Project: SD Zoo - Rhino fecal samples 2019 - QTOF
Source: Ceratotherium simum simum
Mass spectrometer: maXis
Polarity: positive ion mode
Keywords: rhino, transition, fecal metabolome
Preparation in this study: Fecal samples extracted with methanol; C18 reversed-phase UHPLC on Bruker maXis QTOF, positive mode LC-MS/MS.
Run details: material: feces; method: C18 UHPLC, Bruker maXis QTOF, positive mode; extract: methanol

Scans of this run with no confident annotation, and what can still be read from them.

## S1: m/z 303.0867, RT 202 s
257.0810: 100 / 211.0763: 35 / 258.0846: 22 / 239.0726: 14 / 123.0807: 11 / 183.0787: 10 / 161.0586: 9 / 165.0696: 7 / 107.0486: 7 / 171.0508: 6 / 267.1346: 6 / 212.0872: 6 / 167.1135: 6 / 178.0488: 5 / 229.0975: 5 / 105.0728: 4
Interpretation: Composition C16H15O6+; not identified further. A better scan would help confirm this. Estimated probability 0.91.
Fragment ions: 107.0486: C7H7O+; 123.0807: C8H11O+; 165.0696: C13H9+; 211.0763: C14H11O2+ (C2H4O4 lost); 257.0810: C15H13O4+ (CH2O2 lost)

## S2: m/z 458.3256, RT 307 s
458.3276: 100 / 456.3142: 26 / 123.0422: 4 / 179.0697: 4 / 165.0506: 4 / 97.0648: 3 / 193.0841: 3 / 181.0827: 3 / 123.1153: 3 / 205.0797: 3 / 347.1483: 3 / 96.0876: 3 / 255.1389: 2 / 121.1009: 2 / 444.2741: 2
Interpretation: Fragments with one fitting formula: 121.1009 C9H13+, 97.0648 C6H9O+.

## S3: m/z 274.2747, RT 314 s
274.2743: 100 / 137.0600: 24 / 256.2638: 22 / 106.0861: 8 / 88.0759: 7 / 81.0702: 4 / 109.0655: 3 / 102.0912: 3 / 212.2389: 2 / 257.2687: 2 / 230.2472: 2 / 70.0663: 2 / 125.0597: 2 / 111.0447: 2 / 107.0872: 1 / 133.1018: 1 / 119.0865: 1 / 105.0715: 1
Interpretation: Composition C16H36NO2+; not identified further. Estimated probability 1.00.
Fragment ions: 81.0702: C6H9+; 256.2638: C16H34NO+ (H2O lost); 274.2743: C16H36NO2+ (precursor)

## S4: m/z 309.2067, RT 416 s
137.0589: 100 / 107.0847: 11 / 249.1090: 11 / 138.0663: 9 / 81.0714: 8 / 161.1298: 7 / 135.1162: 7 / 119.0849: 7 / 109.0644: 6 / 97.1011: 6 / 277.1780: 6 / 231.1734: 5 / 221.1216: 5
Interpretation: Best ion formula, uncertain: C18H29O4+. This spectrum alone may not be enough to confirm it.

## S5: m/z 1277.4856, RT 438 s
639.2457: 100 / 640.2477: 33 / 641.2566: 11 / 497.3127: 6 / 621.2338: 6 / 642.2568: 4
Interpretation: Composition C70H69N8O16+; not identified further. Another ion of the same compound would help confirm this. Much of the strong signal is not assigned to this ion.

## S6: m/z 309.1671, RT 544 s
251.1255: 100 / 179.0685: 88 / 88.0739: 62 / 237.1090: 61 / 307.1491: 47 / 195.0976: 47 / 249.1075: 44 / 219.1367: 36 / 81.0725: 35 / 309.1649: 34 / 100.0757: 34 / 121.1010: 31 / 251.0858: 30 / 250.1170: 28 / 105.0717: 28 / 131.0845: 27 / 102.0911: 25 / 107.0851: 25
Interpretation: Fragments with one fitting formula: 121.1010 C9H13+, 100.0757 C5H10NO+.
